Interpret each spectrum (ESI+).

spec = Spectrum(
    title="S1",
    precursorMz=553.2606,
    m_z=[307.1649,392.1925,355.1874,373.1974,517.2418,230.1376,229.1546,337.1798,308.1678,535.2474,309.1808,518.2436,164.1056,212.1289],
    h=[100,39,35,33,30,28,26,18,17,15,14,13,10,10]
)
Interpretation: Best ion formula, uncertain: C23H41N2O13+. RT = 71 s

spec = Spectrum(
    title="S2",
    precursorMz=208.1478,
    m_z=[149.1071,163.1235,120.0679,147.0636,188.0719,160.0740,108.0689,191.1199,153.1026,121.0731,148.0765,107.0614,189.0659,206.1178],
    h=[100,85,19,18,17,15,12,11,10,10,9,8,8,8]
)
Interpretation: Formula: undetermined. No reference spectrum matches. RT = 69 s

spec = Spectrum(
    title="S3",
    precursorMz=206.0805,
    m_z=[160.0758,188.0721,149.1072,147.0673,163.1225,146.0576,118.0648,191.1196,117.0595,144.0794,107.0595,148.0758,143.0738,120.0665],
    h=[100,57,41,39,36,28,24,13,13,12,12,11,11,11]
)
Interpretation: Composition C11H12NO3+; not identified further. RT = 65 s

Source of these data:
Source given for the study: food metagenome
MS platform: maXis
Sample: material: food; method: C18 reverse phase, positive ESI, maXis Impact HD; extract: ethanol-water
Data set: GFOP - Food - Plate1-26;28
